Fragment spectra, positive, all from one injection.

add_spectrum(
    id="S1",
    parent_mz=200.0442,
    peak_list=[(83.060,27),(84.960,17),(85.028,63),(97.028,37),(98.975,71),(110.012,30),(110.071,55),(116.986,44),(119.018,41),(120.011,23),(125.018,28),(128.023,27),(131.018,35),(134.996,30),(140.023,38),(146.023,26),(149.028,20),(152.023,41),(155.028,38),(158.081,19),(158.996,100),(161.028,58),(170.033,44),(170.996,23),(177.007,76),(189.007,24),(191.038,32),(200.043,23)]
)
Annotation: Likely calcium adduct ion: CaC4H13N2O3Na+. Confidence 0.57. Retention 0.8 min.

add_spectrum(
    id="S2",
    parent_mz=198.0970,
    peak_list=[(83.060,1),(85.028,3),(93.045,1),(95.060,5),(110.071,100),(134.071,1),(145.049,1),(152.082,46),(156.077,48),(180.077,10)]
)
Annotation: Small ions: 156.077 C6H10N3O2+, 152.082 C7H10N3O+, 110.071 C5H8N3+. Possible markers: 110.071 (histidine immonium). Retention 0.8 min.

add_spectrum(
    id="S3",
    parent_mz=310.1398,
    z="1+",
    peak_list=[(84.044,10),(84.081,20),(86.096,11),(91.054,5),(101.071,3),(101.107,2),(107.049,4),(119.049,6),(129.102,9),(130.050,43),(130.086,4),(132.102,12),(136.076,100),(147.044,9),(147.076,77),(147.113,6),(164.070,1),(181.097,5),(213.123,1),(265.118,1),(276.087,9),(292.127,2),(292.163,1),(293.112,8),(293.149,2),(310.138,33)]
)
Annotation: [M+H]+ of C14H19N3O5; probably tyrosylglutamine, NC(=O)CCC(NC(=O)C(N)Cc1ccc(O)cc1)C(=O)O or a near isomer. Class: Carboxylic acids and derivatives. Confidence 0.76. Retention 0.9 min.
Ranked candidates for C14H19N3O5 [M+H]+: tyrosylglutamine, NC(=O)CCC(NC(=O)C(N)Cc1ccc(O)cc1)C(=O)O, p=0.76 | other, p=0.24
Fragment ions: 84.044 C4H6NO+ | 84.081 C5H10N+ | 86.096 C5H12N+ | 91.054 C7H7+ | 119.049 C8H7O+ loss of C6H13N3O4 | 129.102 C6H13N2O+ loss of C8H7NO4 | 130.050 C5H8NO3+ loss of C9H12N2O2 | 130.086 C6H12NO2+ loss of C8H8N2O3 | 132.102 C6H14NO2+ loss of C8H6N2O3 | 136.076 C8H10NO+ loss of C6H10N2O4 | 147.044 C9H7O2+ loss of C5H13N3O3 | 147.076 C5H11N2O3+ loss of C9H9NO2 | 147.113 C6H15N2O2+ loss of C8H5NO3 | 181.097 C9H13N2O2+ loss of C5H7NO3 | 293.112 C14H17N2O5+ loss of NH3 | 310.138 precursor

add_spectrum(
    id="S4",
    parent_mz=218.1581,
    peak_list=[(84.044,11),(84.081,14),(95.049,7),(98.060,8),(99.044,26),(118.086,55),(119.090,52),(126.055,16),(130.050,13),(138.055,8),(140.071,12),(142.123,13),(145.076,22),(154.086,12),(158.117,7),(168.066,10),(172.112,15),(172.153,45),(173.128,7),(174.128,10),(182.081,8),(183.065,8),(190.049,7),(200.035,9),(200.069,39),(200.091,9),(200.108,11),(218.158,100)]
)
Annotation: Ion formula C10H21N2O3+; adduct and structure open. The selected precursor is its M+1 isotope peak. Retention 1.5 min.

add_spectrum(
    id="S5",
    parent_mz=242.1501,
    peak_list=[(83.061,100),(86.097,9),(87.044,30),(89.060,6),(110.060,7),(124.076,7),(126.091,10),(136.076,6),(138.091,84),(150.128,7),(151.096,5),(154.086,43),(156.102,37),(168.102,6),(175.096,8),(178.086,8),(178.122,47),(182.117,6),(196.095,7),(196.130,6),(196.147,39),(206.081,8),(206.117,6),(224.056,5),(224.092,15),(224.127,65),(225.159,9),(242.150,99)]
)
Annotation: Best ion formula, uncertain: C11H20N3O3+. Confidence 0.65. Retention 1.9 min.
Fragment ions: 83.061 C4H7N2+ loss of C7H13NO3 | 86.097 C5H12N+ loss of C6H8N2O3 | 87.044 C4H7O2+ loss of C7H13N3O | 110.060 C6H8NO+ loss of C5H12N2O2 | 124.076 C7H10NO+ loss of C4H10N2O2 | 126.091 C7H12NO+ loss of C4H8N2O2 | 136.076 C8H10NO+ loss of C3H10N2O2 | 138.091 C8H12NO+ loss of C3H8N2O2 | 150.128 C10H16N+ loss of CH4N2O3 | 154.086 C8H12NO2+ loss of C3H8N2O | 156.102 C8H14NO2+ loss of C3H6N2O | 168.102 C9H14NO2+ loss of C2H6N2O | 178.086 C10H12NO2+ loss of CH8N2O | 182.117 C10H16NO2+ loss of CH4N2O | 242.150 precursor

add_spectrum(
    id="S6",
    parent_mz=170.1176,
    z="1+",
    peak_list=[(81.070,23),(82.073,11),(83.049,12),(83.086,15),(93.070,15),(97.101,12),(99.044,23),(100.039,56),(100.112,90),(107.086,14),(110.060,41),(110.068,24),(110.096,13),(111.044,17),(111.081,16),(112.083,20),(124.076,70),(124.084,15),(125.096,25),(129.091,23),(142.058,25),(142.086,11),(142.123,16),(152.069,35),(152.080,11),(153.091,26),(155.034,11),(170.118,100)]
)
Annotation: C9H16NO2+; most likely C9H15NO2 as [M+H]+. No structure assigned. Confidence 0.73. Retention 4.3 min.
Fragment ions: 81.070 C6H9+ loss of C3H7NO2 | 83.049 C5H7O+ loss of C4H9NO | 83.086 C6H11+ loss of C3H5NO2 | 93.070 C7H9+ loss of C2H7NO2 | 97.101 C7H13+ loss of C2H3NO2 | 99.044 C5H7O2+ loss of C4H9N | 100.039 C4H6NO2+ loss of C5H10 | 100.112 C6H14N+ loss of C3H2O2 | 107.086 C8H11+ loss of CH5NO2 | 110.060 C6H8NO+ loss of C3H8O | 110.096 C7H12N+ loss of C2H4O2 | 111.044 C6H7O2+ loss of C3H9N | 111.081 C7H11O+ loss of C2H5NO | 124.076 C7H10NO+ loss of C2H6O | 125.096 C8H13O+ loss of CH3NO | 129.091 C7H13O2+ loss of C2H3N | 142.086 C7H12NO2+ loss of C2H4 | 142.123 C8H16NO+ loss of CO | 153.091 C9H13O2+ loss of NH3 | 170.118 precursor

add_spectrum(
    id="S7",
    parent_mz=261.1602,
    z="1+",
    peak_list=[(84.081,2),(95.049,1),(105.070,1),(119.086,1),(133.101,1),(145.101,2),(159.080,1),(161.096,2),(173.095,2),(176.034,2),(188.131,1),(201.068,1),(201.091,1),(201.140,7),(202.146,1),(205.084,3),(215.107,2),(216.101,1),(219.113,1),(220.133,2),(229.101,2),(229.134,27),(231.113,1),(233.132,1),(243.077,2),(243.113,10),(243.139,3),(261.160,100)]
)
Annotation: Best ion formula, uncertain: C15H21N2O2+. Another ion of the same compound would help confirm this. Confidence 0.78. Retention 4.5 min.
Fragment ions: 84.081 C5H10N+ loss of C10H11NO2 | 95.049 C6H7O+ loss of C9H14N2O | 105.070 C8H9+ loss of C7H12N2O2 | 119.086 C9H11+ loss of C6H10N2O2 | 145.101 C11H13+ loss of C4H8N2O2 | 159.080 C11H11O+ loss of C4H10N2O | 161.096 C11H13O+ loss of C4H8N2O | 201.091 C13H13O2+ loss of C2H8N2 | 215.107 C14H15O2+ loss of CH6N2 | 216.101 C13H14NO2+ loss of C2H7N | 219.113 C12H15N2O2+ loss of C3H6 | 220.133 C13H18NO2+ loss of C2H3N | 229.134 C14H17N2O+ loss of CH4O | 231.113 C13H15N2O2+ loss of C2H6 | 261.160 precursor

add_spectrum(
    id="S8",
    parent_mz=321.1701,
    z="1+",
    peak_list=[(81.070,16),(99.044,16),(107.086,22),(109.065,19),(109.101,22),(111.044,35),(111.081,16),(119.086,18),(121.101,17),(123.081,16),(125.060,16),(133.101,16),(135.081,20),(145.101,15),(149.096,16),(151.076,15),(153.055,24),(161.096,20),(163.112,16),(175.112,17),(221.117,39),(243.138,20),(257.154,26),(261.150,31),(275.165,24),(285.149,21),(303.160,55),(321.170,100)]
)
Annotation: Ion formula C18H25O5+; adduct and structure open. Confidence 0.99. Retention 6.5 min.
Fragment ions: 81.070 C6H9+ | 99.044 C5H7O2+ | 107.086 C8H11+ | 109.065 C7H9O+ | 109.101 C8H13+ | 111.044 C6H7O2+ | 111.081 C7H11O+ | 119.086 C9H11+ | 123.081 C8H11O+ loss of C10H14O4 | 125.060 C7H9O2+ loss of C11H16O3 | 135.081 C9H11O+ loss of C9H14O4 | 145.101 C11H13+ loss of C7H12O5 | 149.096 C10H13O+ loss of C8H12O4 | 151.076 C9H11O2+ loss of C9H14O3 | 153.055 C8H9O3+ loss of C10H16O2 | 161.096 C11H13O+ loss of C7H12O4 | 163.112 C11H15O+ loss of C7H10O4 | 175.112 C12H15O+ loss of C6H10O4 | 221.117 C13H17O3+ loss of C5H8O2 | 243.138 C16H19O2+ loss of C2H6O3 | 257.154 C17H21O2+ loss of CH2O2 + H2O | 285.149 C18H21O3+ loss of 2 H2O | 321.170 precursor

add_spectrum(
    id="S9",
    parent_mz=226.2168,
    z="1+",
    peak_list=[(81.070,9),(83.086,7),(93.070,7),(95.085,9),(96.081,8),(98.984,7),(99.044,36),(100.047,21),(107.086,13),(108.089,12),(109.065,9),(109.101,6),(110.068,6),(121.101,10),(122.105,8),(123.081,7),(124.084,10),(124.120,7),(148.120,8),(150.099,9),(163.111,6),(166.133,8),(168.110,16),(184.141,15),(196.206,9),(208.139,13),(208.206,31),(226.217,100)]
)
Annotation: Best ion formula, uncertain: C14H28NO+. Retention 8.0 min.

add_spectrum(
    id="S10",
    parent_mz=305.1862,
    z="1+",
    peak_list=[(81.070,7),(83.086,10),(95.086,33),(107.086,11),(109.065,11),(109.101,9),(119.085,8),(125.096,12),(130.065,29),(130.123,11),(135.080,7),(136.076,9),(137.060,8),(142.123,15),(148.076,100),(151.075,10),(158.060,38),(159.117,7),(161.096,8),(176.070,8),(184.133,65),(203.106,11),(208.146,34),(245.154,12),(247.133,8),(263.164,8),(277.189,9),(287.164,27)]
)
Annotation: C17H25N2O3+; most likely C17H24N2O3 as [M+H]+. No structure assigned. Confidence 0.76. Retention 8.2 min.
Fragment ions: 81.070 C6H9+ | 83.086 C6H11+ | 95.086 C7H11+ | 107.086 C8H11+ loss of C9H14N2O3 | 109.065 C7H9O+ loss of C10H16N2O2 | 109.101 C8H13+ loss of C9H12N2O3 | 119.085 C9H11+ loss of C8H14N2O3 | 125.096 C8H13O+ loss of C9H12N2O2 | 130.065 C9H8N+ loss of C8H17NO3 | 130.123 C7H16NO+ loss of C10H9NO2 | 135.080 C9H11O+ loss of C8H14N2O2 | 136.076 C8H10NO+ loss of C9H15NO2 | 137.060 C8H9O2+ loss of C9H16N2O | 142.123 C8H16NO+ loss of C9H9NO2 | 148.076 C9H10NO+ loss of C8H15NO2 | 151.075 C9H11O2+ loss of C8H14N2O | 158.060 C10H8NO+ loss of C7H17NO2 | 159.117 C12H15+ loss of C5H10N2O3 | 161.096 C11H13O+ loss of C6H12N2O2 | 176.070 C10H10NO2+ loss of C7H15NO | 184.133 C10H18NO2+ loss of C7H7NO | 203.106 C13H15O2+ loss of C4H10N2O | 208.146 C13H20O2+• | 245.154 C16H21O2+ loss of CH4N2O | 247.133 C15H19O3+ loss of C2H6N2 | 263.164 C16H23O3+ loss of CH2N2

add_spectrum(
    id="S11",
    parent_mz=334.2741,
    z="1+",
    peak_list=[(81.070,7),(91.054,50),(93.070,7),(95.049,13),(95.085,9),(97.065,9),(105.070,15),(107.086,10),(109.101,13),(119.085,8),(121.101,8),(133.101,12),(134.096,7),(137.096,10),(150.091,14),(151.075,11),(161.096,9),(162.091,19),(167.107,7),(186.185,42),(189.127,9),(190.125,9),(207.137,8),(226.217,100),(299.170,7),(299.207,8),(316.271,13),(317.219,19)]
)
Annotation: Formula candidates: C21H36NO2+, score 0.67. The first would be C21H35NO2 as [M+H]+. Assuming C21H36NO2+: assigned ions: 226.217 C14H28NO+, 207.137 C13H19O2+, 189.127 C13H17O+, 186.185 C11H24NO+, 167.107 C10H15O2+, 162.091 C10H12NO+, 161.096 C11H13O+, 151.075 C9H11O2+, 150.091 C9H12NO+, 137.096 C9H13O+, 134.096 C9H12N+, 119.085 C9H11+, 109.101 C8H13+, 107.086 C8H11+, 105.070 C8H9+, 97.065 C6H9O+, 95.085 C7H11+, 95.049 C6H7O+, 93.070 C7H9+, 91.054 C7H7+, 81.070 C6H9+. Retention 9.2 min.

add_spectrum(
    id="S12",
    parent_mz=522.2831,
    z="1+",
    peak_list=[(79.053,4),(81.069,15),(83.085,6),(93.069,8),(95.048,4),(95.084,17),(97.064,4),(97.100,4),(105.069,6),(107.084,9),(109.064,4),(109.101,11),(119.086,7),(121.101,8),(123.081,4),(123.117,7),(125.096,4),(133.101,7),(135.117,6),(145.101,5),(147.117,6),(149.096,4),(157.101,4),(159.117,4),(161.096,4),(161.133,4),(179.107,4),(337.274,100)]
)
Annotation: Best ion formula, uncertain: C24H45NO9P+. Class: Glycerophospholipids. Confidence 0.75. Retention 9.9 min.
Fragment ions: 79.053 C6H7+ | 81.069 C6H9+ | 83.085 C6H11+ | 109.101 C8H13+ | 119.086 C9H11+ | 123.117 C9H15+ | 135.117 C10H15+ | 145.101 C11H13+ | 147.117 C11H15+ | 149.096 C10H13O+ | 161.133 C12H17+ | 337.274 C21H37O3+ loss of C3H8NO6P

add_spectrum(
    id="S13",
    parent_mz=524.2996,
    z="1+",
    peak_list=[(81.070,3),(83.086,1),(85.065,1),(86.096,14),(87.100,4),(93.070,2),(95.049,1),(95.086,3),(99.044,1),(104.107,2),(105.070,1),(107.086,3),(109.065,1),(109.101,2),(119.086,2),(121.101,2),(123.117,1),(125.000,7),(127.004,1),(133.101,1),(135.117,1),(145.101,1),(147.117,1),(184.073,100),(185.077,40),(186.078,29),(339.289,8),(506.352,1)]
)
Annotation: A weak lead: PC 16:1;O, C24H46NO9P, [M+H]+. Confidence 0.68. Retention 10.3 min.
Fragment ions: 86.096 C5H12N+ | 125.000 C2H6O4P+ | 184.073 C5H15NO4P+ | 339.289 C21H39O3+ loss of C3H8NO6P

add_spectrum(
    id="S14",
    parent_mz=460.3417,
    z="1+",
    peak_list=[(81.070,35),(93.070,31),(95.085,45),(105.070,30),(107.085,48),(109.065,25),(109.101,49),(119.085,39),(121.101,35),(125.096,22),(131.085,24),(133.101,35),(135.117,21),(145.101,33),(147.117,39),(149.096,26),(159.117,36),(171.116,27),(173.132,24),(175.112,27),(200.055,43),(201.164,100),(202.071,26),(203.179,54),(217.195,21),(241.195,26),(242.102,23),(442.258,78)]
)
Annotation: Best ion formula, uncertain: C28H46NO4+. Confidence 0.65. Retention 10.8 min.
Fragment ions: 81.070 C6H9+ | 93.070 C7H9+ | 95.085 C7H11+ | 105.070 C8H9+ | 107.085 C8H11+ | 109.065 C7H9O+ | 109.101 C8H13+ | 119.085 C9H11+ | 125.096 C8H13O+ | 131.085 C10H11+ | 135.117 C10H15+ | 145.101 C11H13+ | 147.117 C11H15+ | 149.096 C10H13O+ | 159.117 C12H15+ | 171.116 C13H15+ | 173.132 C13H17+ | 175.112 C12H15O+ | 201.164 C15H21+ | 203.179 C15H23+ | 217.195 C16H25+ | 241.195 C18H25+

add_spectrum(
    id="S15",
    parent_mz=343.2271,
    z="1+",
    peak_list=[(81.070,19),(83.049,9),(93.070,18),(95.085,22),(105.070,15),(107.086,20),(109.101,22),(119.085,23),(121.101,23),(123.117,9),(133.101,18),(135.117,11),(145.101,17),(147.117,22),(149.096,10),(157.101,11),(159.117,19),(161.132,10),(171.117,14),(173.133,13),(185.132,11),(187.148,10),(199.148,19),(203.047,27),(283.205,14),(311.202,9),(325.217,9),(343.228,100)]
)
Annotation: Ion formula C22H31O3+; adduct and structure open. Confidence 1.00. Retention 10.9 min.
Fragment ions: 81.070 C6H9+ | 83.049 C5H7O+ | 93.070 C7H9+ | 95.085 C7H11+ | 105.070 C8H9+ | 107.086 C8H11+ | 109.101 C8H13+ | 119.085 C9H11+ | 123.117 C9H15+ | 135.117 C10H15+ | 145.101 C11H13+ loss of C11H18O3 | 147.117 C11H15+ loss of C11H16O3 | 149.096 C10H13O+ loss of C12H18O2 | 157.101 C12H13+ loss of C10H18O3 | 159.117 C12H15+ loss of C10H16O3 | 161.132 C12H17+ loss of C10H14O3 | 171.117 C13H15+ loss of C9H16O3 | 173.133 C13H17+ loss of C9H14O3 | 185.132 C14H17+ loss of C8H14O3 | 187.148 C14H19+ loss of C8H12O3 | 199.148 C15H19+ loss of C7H12O3 | 283.205 C20H27O+ loss of C2H4O2 | 343.228 precursor

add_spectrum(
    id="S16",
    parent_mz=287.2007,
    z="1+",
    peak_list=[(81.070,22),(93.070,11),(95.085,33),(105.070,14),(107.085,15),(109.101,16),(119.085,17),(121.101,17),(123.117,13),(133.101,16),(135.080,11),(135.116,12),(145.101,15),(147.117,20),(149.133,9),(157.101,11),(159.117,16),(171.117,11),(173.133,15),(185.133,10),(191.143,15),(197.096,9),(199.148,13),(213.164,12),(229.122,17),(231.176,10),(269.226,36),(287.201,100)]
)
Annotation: Ion formula C19H27O2+; adduct and structure open. Confidence 0.98. Retention 11.0 min.
Fragment ions: 81.070 C6H9+ | 93.070 C7H9+ loss of C12H18O2 | 95.085 C7H11+ loss of C12H16O2 | 105.070 C8H9+ loss of C11H18O2 | 107.085 C8H11+ loss of C11H16O2 | 109.101 C8H13+ loss of C11H14O2 | 119.085 C9H11+ loss of C10H16O2 | 123.117 C9H15+ loss of C10H12O2 | 135.080 C9H11O+ loss of C10H16O | 135.116 C10H15+ loss of C9H12O2 | 145.101 C11H13+ loss of C8H14O2 | 147.117 C11H15+ loss of C8H12O2 | 149.133 C11H17+ loss of C8H10O2 | 157.101 C12H13+ loss of C7H14O2 | 159.117 C12H15+ loss of C7H12O2 | 171.117 C13H15+ loss of C6H12O2 | 173.133 C13H17+ loss of C6H10O2 | 185.133 C14H17+ loss of C5H10O2 | 191.143 C13H19O+ loss of C6H8O | 199.148 C15H19+ loss of C4H8O2 | 213.164 C16H21+ loss of C3H6O2 | 229.122 C15H17O2+ loss of C4H10 | 287.201 precursor

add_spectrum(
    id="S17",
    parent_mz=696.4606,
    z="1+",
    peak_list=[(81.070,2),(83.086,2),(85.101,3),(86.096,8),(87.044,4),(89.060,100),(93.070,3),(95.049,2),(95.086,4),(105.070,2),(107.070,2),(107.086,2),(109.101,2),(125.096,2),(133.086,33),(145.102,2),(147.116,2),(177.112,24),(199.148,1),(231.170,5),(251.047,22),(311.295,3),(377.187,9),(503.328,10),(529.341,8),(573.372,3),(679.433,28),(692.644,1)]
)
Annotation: Mass differences fit NH3 to 679.433. Small ions: 89.060 C4H9O2+, 86.096 C5H12N+. Possible markers: 89.060 (polyethylene glycol unit). Retention 12.1 min.

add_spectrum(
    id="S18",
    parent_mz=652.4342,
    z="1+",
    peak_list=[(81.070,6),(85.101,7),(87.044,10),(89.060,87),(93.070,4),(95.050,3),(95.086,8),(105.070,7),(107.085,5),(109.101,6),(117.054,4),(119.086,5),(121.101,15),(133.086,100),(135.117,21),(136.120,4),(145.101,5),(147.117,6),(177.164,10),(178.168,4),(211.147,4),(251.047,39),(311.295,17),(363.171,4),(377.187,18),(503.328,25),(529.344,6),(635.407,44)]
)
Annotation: Mass differences fit NH3 to 635.407. Small ions: 147.117 C11H15+, 135.117 C10H15+, 119.086 C9H11+, 109.101 C8H13+, 105.070 C8H9+, 95.086 C7H11+, 89.060 C4H9O2+, 87.044 C4H7O2+, 85.101 C6H13+, 81.070 C6H9+. Possible markers: 89.060 (polyethylene glycol unit). Retention 12.1 min.

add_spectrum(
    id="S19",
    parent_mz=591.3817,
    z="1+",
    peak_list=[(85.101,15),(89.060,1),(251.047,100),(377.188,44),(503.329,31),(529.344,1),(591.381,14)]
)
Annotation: Formula candidates: C34H56O6P+, score 0.69. The first would be C34H55O6P as [M+H]+. Assuming C34H56O6P+: main product ions: 503.329 C30H48O4P+, 377.188 C21H30O4P+, 251.047 C12H12O4P+, 85.101 C6H13+. Retention 12.2 min.

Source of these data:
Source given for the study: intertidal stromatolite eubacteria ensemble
Mass spectrometer: Q Exactive
This injection: setting: stromatolite barrage pool; method: C18 reverse phase, positive ESI, Q Exactive; material: pool water (dissolved organic matter); site: S8; extract: methanol (100%)
Project: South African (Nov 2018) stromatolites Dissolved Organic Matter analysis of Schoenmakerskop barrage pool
